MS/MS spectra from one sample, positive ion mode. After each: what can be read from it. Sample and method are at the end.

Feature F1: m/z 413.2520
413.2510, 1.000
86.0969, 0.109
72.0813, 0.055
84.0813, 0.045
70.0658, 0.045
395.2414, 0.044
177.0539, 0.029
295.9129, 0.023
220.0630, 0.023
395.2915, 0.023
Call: Precursor loses H2O to 395.2414. By mass alone: 86.0969 C5H12N+, 84.0813 C5H10N+, 72.0813 C4H10N+, 70.0658 C4H8N+. RT 218 s.

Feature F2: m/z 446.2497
287.1598, 1.000 <C13H23N2O5+>
86.0969, 0.491 <C5H12N+>
112.0760, 0.303 <C6H10NO+>
132.1019, 0.245 <C6H14NO2+>
271.1657, 0.237 <C13H23N2O4+>
241.1541, 0.232 <C12H21N2O3+>
130.0864, 0.202 <C6H12NO2+>
58.0659, 0.185 <C3H8N+>
315.1552, 0.141 <C14H23N2O6+>
197.1283, 0.127 <C10H17N2O2+>
Call: Likely formula C20H35N3O8 ([M+H]+, ion C20H36N3O8+). (p = 0.74). RT 225 s.

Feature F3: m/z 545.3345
176.1070, 1.000 <C11H14NO+>
289.1909, 0.417 <C17H25N2O2+>
317.1855, 0.238 <C18H25N2O3+>
116.0708, 0.142 <C5H10NO2+>
86.0970, 0.134 <C5H12N+>
229.1546, 0.085 <C11H21N2O3+>
177.1104, 0.044
545.3396, 0.034 <C29H45N4O6+ (precursor)>
70.0658, 0.032
158.0962, 0.029
Call: Likely formula C29H44N4O6 ([M+H]+, ion C29H45N4O6+). (p = 0.79). RT 224 s.

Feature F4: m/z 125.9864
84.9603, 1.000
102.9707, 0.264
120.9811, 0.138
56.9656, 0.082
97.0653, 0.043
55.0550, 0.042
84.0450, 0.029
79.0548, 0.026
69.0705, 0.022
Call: Reads as calcium adduct ion (CaC3H4NO2+). (p = 0.65). RT 223 s.

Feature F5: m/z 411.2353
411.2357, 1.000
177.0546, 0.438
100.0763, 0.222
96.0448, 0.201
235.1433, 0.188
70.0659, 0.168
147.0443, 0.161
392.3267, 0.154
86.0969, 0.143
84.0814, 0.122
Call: By mass alone: 100.0763 C5H10NO+, 96.0448 C5H6NO+, 86.0969 C5H12N+, 84.0814 C5H10N+, 70.0659 C4H8N+. RT 227 s.

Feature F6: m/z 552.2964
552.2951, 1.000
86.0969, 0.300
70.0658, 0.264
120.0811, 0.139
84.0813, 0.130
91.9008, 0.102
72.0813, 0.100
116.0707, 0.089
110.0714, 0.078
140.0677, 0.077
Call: By mass alone: 120.0811 C8H10N+, 116.0707 C5H10NO2+, 110.0714 C5H8N3+, 86.0969 C5H12N+, 84.0813 C5H10N+, 72.0813 C4H10N+, 70.0658 C4H8N+. RT 224 s.

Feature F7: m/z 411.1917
177.0547, 1.000 <C10H9O3+ feruloyl acylium>
147.0441, 0.362 <C9H7O2+ coumaroyl acylium>
235.1443, 0.249 <C13H19N2O2+ from *NCCCCNC(=O)C=Cc1ccc(O)cc1>
145.0285, 0.248 <C9H5O2+>
265.1545, 0.200 <C14H21N2O3+>
70.0658, 0.049 <C4H8N+>
72.0816, 0.048 <C4H10N+>
178.0581, 0.041
59.0500, 0.040 <C3H7O+>
86.0971, 0.040
Call: Likely COc1cc(C=CC(=O)NCCCCNC(=O)C=Cc2ccc(O)cc2)ccc1O (C23H26N2O5, [M+H]+). Likely class: Cinnamic acids and derivatives. (p = 0.71). RT 223 s.
Ranked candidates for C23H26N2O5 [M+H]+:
- 0.71 COc1cc(C=CC(=O)NCCCCNC(=O)C=Cc2ccc(O)cc2)ccc1O
- 0.04 Coumaroyl feruloylputrescine, COc1cc(C=CC(=O)N(CCCCN)C(=O)C=Cc2ccc(O)cc2)ccc1O
- 0.25 something else

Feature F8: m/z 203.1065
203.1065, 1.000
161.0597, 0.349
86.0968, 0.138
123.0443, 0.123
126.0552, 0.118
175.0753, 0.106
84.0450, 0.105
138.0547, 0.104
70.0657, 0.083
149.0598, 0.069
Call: Precursor loses C2H4 to 175.0753, C3H6 to 161.0597. By mass alone: 123.0443 C7H7O2+, 86.0968 C5H12N+, 70.0657 C4H8N+. RT 222 s.

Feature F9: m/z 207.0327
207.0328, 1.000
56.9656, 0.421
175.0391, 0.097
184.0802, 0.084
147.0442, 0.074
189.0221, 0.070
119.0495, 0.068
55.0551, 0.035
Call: Reads as calcium adduct ion (CaC9H11O3+). (p = 0.58). RT 218 s.

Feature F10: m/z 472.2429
180.1020, 1.000 <C10H14NO2+>
131.0705, 0.433 <C6H11O3+>
303.1702, 0.311 <C17H23N2O3+>
59.0500, 0.262 <C3H7O+>
86.0971, 0.252 <C5H12N+>
347.1609, 0.239 <C18H23N2O5+>
70.0659, 0.180 <C4H8N+>
72.0815, 0.108 <C4H10N+>
84.0812, 0.066 <C5H10N+>
116.0712, 0.066 <C5H10NO2+>
Call: Tentative composition C25H34N3O6+. This spectrum alone may not be enough to confirm it. (p = 0.54). RT 227 s.

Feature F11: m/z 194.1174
194.1175, 1.000 <C11H16NO2+ (precursor)>
135.0440, 0.444 <C8H7O2+ (loss of C3H9N)>
58.0659, 0.168 <C3H8N+>
138.0548, 0.082 <C7H8NO2+ (loss of C4H8)>
94.0654, 0.049 <C6H8N+>
107.0495, 0.041 <C7H7O+ (loss of C4H9NO)>
148.1121, 0.036 <C10H14N+ (loss of CH2O2)>
153.0542, 0.024
81.0703, 0.024 <C6H9+>
116.9681, 0.021
Call: Tentatively (4-carboxyphenyl)methyl-trimethylazanium, C[N+](C)(C)Cc1ccc(C(=O)O)cc1 (C11H16NO2, [M]+). (p = 0.55). RT 226 s.
Ranked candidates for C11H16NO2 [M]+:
- 0.55 (4-carboxyphenyl)methyl-trimethylazanium, C[N+](C)(C)Cc1ccc(C(=O)O)cc1
- 0.06 (3-carboxyphenyl)methyl-trimethylazanium, C[N+](C)(C)Cc1cccc(C(=O)O)c1
- 0.39 something else

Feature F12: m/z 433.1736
433.1738, 1.000 <C23H26N2NaO5+ (precursor)>
361.2207, 0.050
70.0658, 0.037 <C4H8N+>
86.0968, 0.033 <C5H12N+>
84.0815, 0.019 <C5H10N+>
116.0710, 0.017 <C5H10NO2+>
351.1851, 0.013
255.0533, 0.012 <C15H8N2NaO+>
378.0764, 0.010
81.0702, 0.010 <C6H9+>
Call: The ion is C23H26N2NaO5+. Likely class: Cinnamic acids and derivatives. Another ion of the same compound would help confirm this. (p = 0.98). RT 224 s.

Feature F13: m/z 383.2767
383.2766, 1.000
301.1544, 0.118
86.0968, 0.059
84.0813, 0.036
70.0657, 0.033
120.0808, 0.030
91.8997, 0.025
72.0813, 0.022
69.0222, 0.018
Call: By mass alone: 120.0808 C8H10N+, 86.0968 C5H12N+, 84.0813 C5H10N+, 72.0813 C4H10N+, 70.0657 C4H8N+. RT 222 s.

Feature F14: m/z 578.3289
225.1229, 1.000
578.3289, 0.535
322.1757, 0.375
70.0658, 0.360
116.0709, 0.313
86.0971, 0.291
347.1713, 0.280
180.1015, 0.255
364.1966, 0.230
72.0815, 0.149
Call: By mass alone: 116.0709 C5H10NO2+, 86.0971 C5H12N+, 72.0815 C4H10N+, 70.0658 C4H8N+. RT 218 s.

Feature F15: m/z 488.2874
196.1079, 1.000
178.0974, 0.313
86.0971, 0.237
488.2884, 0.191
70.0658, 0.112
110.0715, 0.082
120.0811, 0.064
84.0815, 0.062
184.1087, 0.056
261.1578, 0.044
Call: By mass alone: 120.0811 C8H10N+, 110.0715 C5H8N3+, 86.0971 C5H12N+, 84.0815 C5H10N+, 70.0658 C4H8N+. RT 220 s.

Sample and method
Organism or sample type: Rattus norvegicus
Mass spectrometer: Q Exactive
Study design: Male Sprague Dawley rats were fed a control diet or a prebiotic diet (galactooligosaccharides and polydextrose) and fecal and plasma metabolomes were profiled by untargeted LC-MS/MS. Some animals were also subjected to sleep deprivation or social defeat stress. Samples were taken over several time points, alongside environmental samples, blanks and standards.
This injection: strain: Sprague Dawley; material: feces; latitude and longitude as deposited: 42.06 N, 87.67 W; treatment: prebiotic diet (GOS and polydextrose); method: C18 reverse phase, positive mode, Q Exactive; time: time point 1; extract: methanol-water methanol-water (1:1)
Study: ONR Primary - Stool and Plasma
Tags: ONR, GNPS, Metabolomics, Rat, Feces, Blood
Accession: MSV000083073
